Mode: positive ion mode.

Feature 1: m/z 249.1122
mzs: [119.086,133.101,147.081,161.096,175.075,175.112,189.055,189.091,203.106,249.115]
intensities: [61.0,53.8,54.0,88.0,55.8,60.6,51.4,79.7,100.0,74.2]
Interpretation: Neutral losses: C2H4O2 to 189.091, C2H2O3 to 175.112. Small ions: 147.081 C10H11O+, 133.101 C10H13+, 119.086 C9H11+. RT 3.8 min.

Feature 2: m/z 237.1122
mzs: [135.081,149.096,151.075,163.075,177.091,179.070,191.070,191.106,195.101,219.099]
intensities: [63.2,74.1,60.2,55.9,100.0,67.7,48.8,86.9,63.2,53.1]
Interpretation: Neutral losses: C2H2O to 195.101, CH2O2 to 191.106, C2H6O to 191.070, C2H4O2 to 177.091. Small ions: 149.096 C10H13O+, 135.081 C9H11O+. RT 3.8 min.

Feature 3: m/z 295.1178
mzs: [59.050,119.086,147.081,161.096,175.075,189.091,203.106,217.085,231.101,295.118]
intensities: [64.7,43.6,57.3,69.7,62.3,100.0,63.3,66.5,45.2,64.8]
label: ["C3H7O+","C9H11+ loss of C6H8O6","C10H11O+ loss of C5H8O5","C11H13O+ loss of C4H6O5","C11H11O2+ loss of C4H8O4","C12H13O2+ loss of C3H6O4","C13H15O2+ loss of C2H4O4",null,null,"precursor"]
Interpretation: Likely formula C15H18O6 ([M+H]+, ion C15H19O6+). (p = 0.84). RT 4.0 min.

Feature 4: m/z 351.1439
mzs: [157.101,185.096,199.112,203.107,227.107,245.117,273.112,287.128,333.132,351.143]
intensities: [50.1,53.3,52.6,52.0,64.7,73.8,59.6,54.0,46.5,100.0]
label: ["C12H13+ loss of C6H10O7","C13H13O+ loss of C5H10O6","C14H15O+ loss of C4H8O6","C13H15O2+ loss of C5H8O5","C15H15O2+ loss of C3H8O5","C15H17O3+ loss of C3H6O4","C16H17O4+ loss of C2H6O3",null,null,"precursor"]
Interpretation: Likely formula C18H22O7 ([M+H]+, ion C18H23O7+). (p = 0.88). RT 4.6 min.

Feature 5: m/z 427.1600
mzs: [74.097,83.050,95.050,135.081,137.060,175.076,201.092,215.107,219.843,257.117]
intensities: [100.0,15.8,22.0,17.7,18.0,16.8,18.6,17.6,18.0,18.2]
label: [null,"C5H7O+","C6H7O+","C9H11O+","C8H9O2+","C11H11O2+","C13H13O2+","C14H15O2+",null,null]
Interpretation: Best ion formula, uncertain: C20H27O10+. (p = 0.59). RT 3.9 min.
Structure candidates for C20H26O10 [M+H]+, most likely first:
- spicigeroide, CC(=O)OC(C)C(OC(C)=O)C(OC(C)=O)C(C=CC1CC=CC(=O)O1)OC(C)=O (37%)
- something else (63%)

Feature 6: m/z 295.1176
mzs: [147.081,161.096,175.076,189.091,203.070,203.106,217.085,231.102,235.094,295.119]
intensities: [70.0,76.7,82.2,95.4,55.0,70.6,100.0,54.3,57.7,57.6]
label: ["C10H11O+ loss of C5H8O5","C11H13O+ loss of C4H6O5","C11H11O2+ loss of C4H8O4","C12H13O2+ loss of C3H6O4","C12H11O3+ loss of C3H8O3","C13H15O2+ loss of C2H4O4",null,"C14H15O3+ loss of CH2O2 + H2O",null,"precursor"]
Interpretation: Likely formula C15H18O6 ([M+H]+, ion C15H19O6+). (p = 0.85). RT 4.1 min.

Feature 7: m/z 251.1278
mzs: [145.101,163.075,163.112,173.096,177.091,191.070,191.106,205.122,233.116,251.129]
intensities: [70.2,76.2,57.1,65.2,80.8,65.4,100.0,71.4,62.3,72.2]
label: ["C11H13+ loss of C3H6O4","C10H11O2+ loss of C4H8O2","C11H15O+ loss of C3H4O3","C12H13O+ loss of C2H6O3","C11H13O2+ loss of C3H6O2","C11H11O3+ loss of C3H8O",null,"C13H17O2+ loss of CH2O2",null,"precursor"]
Interpretation: Likely formula C14H18O4 ([M+H]+, ion C14H19O4+). (p = 0.87). RT 4.3 min.

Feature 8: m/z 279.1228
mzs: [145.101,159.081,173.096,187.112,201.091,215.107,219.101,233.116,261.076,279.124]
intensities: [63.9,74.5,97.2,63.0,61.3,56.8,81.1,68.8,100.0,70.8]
label: ["C11H13+ loss of C4H6O5","C11H11O+ loss of C4H8O4","C12H13O+ loss of C3H6O4","C13H15O+ loss of C2H4O4","C13H13O2+ loss of C2H6O3","C14H15O2+ loss of CH2O2 + H2O",null,null,null,"precursor"]
Interpretation: Ion formula C15H19O5+; adduct and structure open. (p = 1.00). RT 4.3 min.

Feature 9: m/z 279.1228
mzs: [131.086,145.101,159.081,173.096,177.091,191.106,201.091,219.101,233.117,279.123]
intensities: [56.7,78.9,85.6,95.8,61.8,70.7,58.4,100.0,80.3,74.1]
label: ["C10H11+ loss of C5H8O5","C11H13+ loss of C4H6O5","C11H11O+ loss of C4H8O4","C12H13O+ loss of C3H6O4","C11H13O2+ loss of C4H6O3",null,"C13H13O2+ loss of C2H6O3",null,null,"precursor"]
Interpretation: Ion formula C15H19O5+; adduct and structure open. (p = 1.00). RT 4.6 min.

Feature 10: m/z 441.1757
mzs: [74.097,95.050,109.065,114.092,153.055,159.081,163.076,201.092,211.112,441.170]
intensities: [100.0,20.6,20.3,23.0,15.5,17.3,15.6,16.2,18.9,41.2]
label: [null,"C6H7O+","C7H9O+",null,"C8H9O3+","C11H11O+","C10H11O2+","C13H13O2+","C15H15O+",null]
Interpretation: Best ion formula, uncertain: C21H29O10+. (p = 0.60). RT 4.6 min.

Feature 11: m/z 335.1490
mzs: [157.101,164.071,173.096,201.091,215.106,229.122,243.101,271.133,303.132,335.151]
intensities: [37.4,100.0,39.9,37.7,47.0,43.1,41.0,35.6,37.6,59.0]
label: ["C12H13+ loss of C6H10O6",null,"C12H13O+ loss of C6H10O5","C13H13O2+ loss of C5H10O4",null,"C15H17O2+ loss of C3H6O4",null,null,null,"precursor"]
Interpretation: Likely formula C18H22O6 ([M+H]+, ion C18H23O6+). (p = 0.76). RT 4.2 min.

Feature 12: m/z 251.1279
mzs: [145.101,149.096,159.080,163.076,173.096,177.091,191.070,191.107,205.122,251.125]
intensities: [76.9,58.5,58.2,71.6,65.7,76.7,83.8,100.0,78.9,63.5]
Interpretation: Neutral losses: CH2O2 to 205.122, C2H4O2 to 191.107. Small ions: 173.096 C12H13O+, 159.080 C11H11O+, 149.096 C10H13O+, 145.101 C11H13+. RT 4.4 min.

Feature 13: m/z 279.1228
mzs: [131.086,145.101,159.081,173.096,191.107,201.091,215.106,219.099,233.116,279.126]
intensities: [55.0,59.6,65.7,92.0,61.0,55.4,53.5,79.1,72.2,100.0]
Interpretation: Neutral losses: CH2O2 + H2O to 215.106. Small ions: 159.081 C11H11O+, 145.101 C11H13+, 131.086 C10H11+. RT 3.8 min.

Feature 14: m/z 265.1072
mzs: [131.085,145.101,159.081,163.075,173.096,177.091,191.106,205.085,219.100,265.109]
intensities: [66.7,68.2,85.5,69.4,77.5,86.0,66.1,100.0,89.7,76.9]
label: ["C10H11+ loss of C4H6O5","C11H13+ loss of C3H4O5","C11H11O+ loss of C3H6O4","C10H11O2+ loss of C4H6O3","C12H13O+ loss of C2H4O4","C11H13O2+ loss of C3H4O3",null,null,null,"precursor"]
Interpretation: Ion formula C14H17O5+; adduct and structure open. (p = 0.99). RT 3.8 min.

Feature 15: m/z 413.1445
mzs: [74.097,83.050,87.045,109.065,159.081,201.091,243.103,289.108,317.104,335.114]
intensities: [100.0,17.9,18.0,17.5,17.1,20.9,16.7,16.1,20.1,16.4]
label: [null,"C5H7O+","C4H7O2+","C7H9O+","C11H11O+","C13H13O2+","C15H15O3+ loss of C4H10O7","C16H17O5+ loss of C3H8O5","C17H17O6+ loss of C2H8O4","C17H19O7+ loss of C2H6O3"]
Interpretation: Likely formula C19H24O10 ([M+H]+, ion C19H25O10+). (p = 0.91). RT 3.8 min.

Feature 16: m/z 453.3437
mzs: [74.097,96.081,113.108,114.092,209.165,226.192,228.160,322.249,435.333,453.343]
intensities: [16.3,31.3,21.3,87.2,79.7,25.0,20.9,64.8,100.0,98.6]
label: ["C4H12N+","C6H10N+","C6H13N2+","C6H12NO+","C12H21N2O+","C12H24N3O+","C12H22NO3+","C18H32N3O2+ loss of C6H13NO2",null,"precursor"]
Interpretation: Ion formula C24H45N4O4+; adduct and structure open. (p = 0.99). RT 3.8 min.

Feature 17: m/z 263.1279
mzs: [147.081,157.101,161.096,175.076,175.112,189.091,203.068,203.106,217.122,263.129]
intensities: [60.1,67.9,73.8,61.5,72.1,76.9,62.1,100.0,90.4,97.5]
label: ["C10H11O+ loss of C5H8O3","C12H13+ loss of C3H6O4","C11H13O+ loss of C4H6O3","C11H11O2+ loss of C4H8O2","C12H15O+ loss of C3H4O3","C12H13O2+ loss of C3H6O2",null,null,"C14H17O2+ loss of CH2O2","precursor"]
Interpretation: Ion formula C15H19O4+; adduct and structure open. (p = 1.00). RT 4.7 min.

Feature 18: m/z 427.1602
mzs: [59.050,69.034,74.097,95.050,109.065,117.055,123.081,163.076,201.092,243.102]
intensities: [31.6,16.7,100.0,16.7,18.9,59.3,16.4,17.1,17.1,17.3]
label: ["C3H7O+","C4H5O+",null,"C6H7O+","C7H9O+","C5H9O3+","C8H11O+","C10H11O2+","C13H13O2+","C15H15O3+ loss of C5H12O7"]
Interpretation: Best ion formula, uncertain: C20H27O10+. (p = 0.59). RT 4.5 min.
Structure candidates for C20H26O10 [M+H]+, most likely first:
- spicigeroide, CC(=O)OC(C)C(OC(C)=O)C(OC(C)=O)C(C=CC1CC=CC(=O)O1)OC(C)=O (29%)
- something else (71%)

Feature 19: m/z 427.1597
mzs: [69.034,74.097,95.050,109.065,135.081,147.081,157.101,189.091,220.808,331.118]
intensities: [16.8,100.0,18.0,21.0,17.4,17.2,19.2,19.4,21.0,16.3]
label: ["C4H5O+",null,"C6H7O+","C7H9O+","C9H11O+","C10H11O+","C12H13+","C12H13O2+",null,"C18H19O6+ loss of C2H8O4"]
Interpretation: Best ion formula, uncertain: C20H27O10+. A better scan would help confirm this. (p = 0.75). RT 4.2 min.

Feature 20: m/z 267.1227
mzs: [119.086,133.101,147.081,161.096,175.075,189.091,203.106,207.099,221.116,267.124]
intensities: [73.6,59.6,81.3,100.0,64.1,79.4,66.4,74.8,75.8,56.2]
label: ["C9H11+ loss of C5H8O5","C10H13+ loss of C4H6O5","C10H11O+ loss of C4H8O4","C11H13O+ loss of C3H6O4","C11H11O2+ loss of C3H8O3","C12H13O2+ loss of C2H6O3","C13H15O2+ loss of CH2O2 + H2O",null,null,"precursor"]
Interpretation: Likely formula C14H18O5 ([M+H]+, ion C14H19O5+). (p = 0.84). RT 4.0 min.

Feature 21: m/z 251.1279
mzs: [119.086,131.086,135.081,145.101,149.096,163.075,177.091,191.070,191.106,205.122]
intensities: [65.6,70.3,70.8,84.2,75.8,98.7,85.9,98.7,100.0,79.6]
label: ["C9H11+ loss of C5H8O4","C10H11+ loss of C4H8O4","C9H11O+ loss of C5H8O3","C11H13+ loss of C3H6O4","C10H13O+ loss of C4H6O3","C10H11O2+ loss of C4H8O2","C11H13O2+ loss of C3H6O2","C11H11O3+ loss of C3H8O",null,"C13H17O2+ loss of CH2O2"]
Interpretation: Likely formula C14H18O4 ([M+H]+, ion C14H19O4+). (p = 0.87). RT 4.5 min.

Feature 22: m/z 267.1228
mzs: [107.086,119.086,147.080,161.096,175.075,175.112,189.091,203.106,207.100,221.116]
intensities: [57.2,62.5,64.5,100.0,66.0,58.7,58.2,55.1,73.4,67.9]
label: ["C8H11+ loss of C6H8O5","C9H11+ loss of C5H8O5","C10H11O+ loss of C4H8O4","C11H13O+ loss of C3H6O4","C11H11O2+ loss of C3H8O3","C12H15O+ loss of C2H4O4","C12H13O2+ loss of C2H6O3",null,null,null]
Interpretation: Likely formula C14H18O5 ([M+H]+, ion C14H19O5+). (p = 0.84). RT 3.8 min.
Structure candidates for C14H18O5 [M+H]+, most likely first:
- CC1C(=O)OC2C(=O)C3(CCC(=O)O3)C(C)CCC12 (6%)
- C=C1C(=O)OC2CC(C)C3C(=O)OC(O)C3(C)CC12 (3%)
- Pezizolide D, CC=CC1=C(CCC2(C)CC(O)C(=O)O2)COC1=O (3%)
- something else (88%)

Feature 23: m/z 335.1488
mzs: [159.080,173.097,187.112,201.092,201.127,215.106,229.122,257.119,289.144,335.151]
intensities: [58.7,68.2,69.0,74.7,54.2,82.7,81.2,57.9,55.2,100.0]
label: ["C11H11O+ loss of C7H12O5","C12H13O+ loss of C6H10O5","C13H15O+ loss of C5H8O5","C13H13O2+ loss of C5H10O4","C14H17O+ loss of C4H6O5",null,null,"C16H17O3+ loss of C2H6O3","C17H21O4+ loss of CH2O2","precursor"]
Interpretation: Ion formula C18H23O6+; adduct and structure open. (p = 1.00). RT 4.6 min.

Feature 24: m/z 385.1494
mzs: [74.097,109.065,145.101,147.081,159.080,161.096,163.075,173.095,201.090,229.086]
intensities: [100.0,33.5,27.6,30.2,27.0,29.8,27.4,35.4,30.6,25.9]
label: [null,"C7H9O+","C11H13+","C10H11O+","C11H11O+",null,null,null,null,null]
Interpretation: Best ion formula, uncertain: C18H25O9+. (p = 0.83). RT 4.4 min.

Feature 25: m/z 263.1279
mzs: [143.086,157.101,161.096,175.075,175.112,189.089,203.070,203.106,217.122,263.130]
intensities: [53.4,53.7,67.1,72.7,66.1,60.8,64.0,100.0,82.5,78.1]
label: ["C11H11+ loss of C4H8O4","C12H13+ loss of C3H6O4","C11H13O+ loss of C4H6O3","C11H11O2+ loss of C4H8O2","C12H15O+ loss of C3H4O3",null,"C12H11O3+ loss of C3H8O",null,"C14H17O2+ loss of CH2O2","precursor"]
Interpretation: Ion formula C15H19O4+; adduct and structure open. (p = 1.00). RT 4.6 min.

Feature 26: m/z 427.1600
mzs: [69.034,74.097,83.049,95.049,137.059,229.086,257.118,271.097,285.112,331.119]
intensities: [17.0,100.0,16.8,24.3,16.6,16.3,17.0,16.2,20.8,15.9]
label: ["C4H5O+",null,"C5H7O+","C6H7O+","C8H9O2+","C14H13O3+ loss of C6H14O7","C16H17O3+ loss of C4H10O7",null,"C17H17O4+ loss of C3H10O6","C18H19O6+ loss of C2H8O4"]
Interpretation: Best ion formula, uncertain: C20H27O10+. (p = 0.60). RT 4.1 min.

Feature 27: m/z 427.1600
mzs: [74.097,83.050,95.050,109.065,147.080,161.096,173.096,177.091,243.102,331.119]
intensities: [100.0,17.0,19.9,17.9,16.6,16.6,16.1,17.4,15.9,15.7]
label: [null,"C5H7O+","C6H7O+","C7H9O+","C10H11O+","C11H13O+","C12H13O+","C11H13O2+","C15H15O3+ loss of C5H12O7","C18H19O6+ loss of C2H8O4"]
Interpretation: Best ion formula, uncertain: C20H27O10+. (p = 0.58). RT 4.4 min.
Structure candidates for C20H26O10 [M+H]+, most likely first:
- spicigeroide, CC(=O)OC(C)C(OC(C)=O)C(OC(C)=O)C(C=CC1CC=CC(=O)O1)OC(C)=O (38%)
- something else (62%)

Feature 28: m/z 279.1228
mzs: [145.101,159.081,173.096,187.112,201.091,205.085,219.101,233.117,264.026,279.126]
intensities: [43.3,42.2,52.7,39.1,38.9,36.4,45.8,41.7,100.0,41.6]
label: ["C11H13+ loss of C4H6O5","C11H11O+ loss of C4H8O4","C12H13O+ loss of C3H6O4","C13H15O+ loss of C2H4O4",null,null,null,null,null,"precursor"]
Interpretation: Ion formula C15H19O5+; adduct and structure open. (p = 1.00). RT 4.2 min.

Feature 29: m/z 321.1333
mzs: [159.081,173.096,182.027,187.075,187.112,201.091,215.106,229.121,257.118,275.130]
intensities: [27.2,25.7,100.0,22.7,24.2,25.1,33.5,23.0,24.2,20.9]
label: ["C11H11O+ loss of C6H10O5","C12H13O+ loss of C5H8O5",null,null,"C13H15O+ loss of C4H6O5","C13H13O2+ loss of C4H8O4",null,null,"C16H17O3+ loss of CH2O2 + H2O","C16H19O4+ loss of CH2O2"]
Interpretation: Likely formula C17H20O6 ([M+H]+, ion C17H21O6+). (p = 0.86). RT 3.7 min.

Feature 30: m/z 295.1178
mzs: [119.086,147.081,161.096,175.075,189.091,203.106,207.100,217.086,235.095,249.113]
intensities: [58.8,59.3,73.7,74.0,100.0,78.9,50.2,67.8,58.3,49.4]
label: ["C9H11+ loss of C6H8O6","C10H11O+ loss of C5H8O5","C11H13O+ loss of C4H6O5","C11H11O2+ loss of C4H8O4","C12H13O2+ loss of C3H6O4","C13H15O2+ loss of C2H4O4",null,"C13H13O3+ loss of C2H6O3",null,"C14H17O4+ loss of CH2O2"]
Interpretation: Likely formula C15H18O6 ([M+H]+, ion C15H19O6+). (p = 0.84). RT 4.5 min.

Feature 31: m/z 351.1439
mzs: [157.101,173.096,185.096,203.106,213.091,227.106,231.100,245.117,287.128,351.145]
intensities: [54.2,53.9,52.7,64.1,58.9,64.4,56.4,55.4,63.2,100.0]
label: ["C12H13+ loss of C6H10O7","C12H13O+ loss of C6H10O6","C13H13O+ loss of C5H10O6",null,"C14H13O2+ loss of C4H10O5",null,null,"C15H17O3+ loss of C3H6O4","C17H19O4+ loss of CH2O2 + H2O","precursor"]
Interpretation: Likely formula C18H22O7 ([M+H]+, ion C18H23O7+). (p = 0.94). RT 4.1 min.

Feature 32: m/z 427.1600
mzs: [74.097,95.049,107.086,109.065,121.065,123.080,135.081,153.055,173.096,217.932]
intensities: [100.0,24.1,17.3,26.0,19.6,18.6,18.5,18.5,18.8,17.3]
label: [null,"C6H7O+","C8H11+","C7H9O+","C8H9O+","C8H11O+","C9H11O+","C8H9O3+","C12H13O+",null]
Interpretation: Best ion formula, uncertain: C20H27O10+. (p = 0.81). RT 4.7 min.

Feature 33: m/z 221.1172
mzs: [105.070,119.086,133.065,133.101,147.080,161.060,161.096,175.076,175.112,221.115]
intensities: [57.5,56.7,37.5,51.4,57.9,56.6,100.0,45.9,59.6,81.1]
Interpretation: Neutral losses: CH2O2 to 175.112, C2H6O to 175.076, C2H4O2 to 161.096. Small ions: 161.096 C11H13O+, 133.101 C10H13+, 133.065 C9H9O+, 119.086 C9H11+, 105.070 C8H9+. RT 3.9 min.

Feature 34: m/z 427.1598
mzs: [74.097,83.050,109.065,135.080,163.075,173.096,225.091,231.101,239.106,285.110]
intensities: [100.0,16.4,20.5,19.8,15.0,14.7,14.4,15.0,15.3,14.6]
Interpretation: Small ions: 135.080 C9H11O+, 109.065 C7H9O+, 83.050 C5H7O+, 74.097 C4H12N+. RT 3.7 min.

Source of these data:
Source given for the study: environmental samples
Acquired on: Q Exactive HF
Preparation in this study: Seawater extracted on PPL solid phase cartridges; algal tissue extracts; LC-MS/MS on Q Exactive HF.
Setting: kelp forest site 1
Extract: PPL solid phase extraction
Water position: Benthos
Material: seawater dissolved organic matter
Study: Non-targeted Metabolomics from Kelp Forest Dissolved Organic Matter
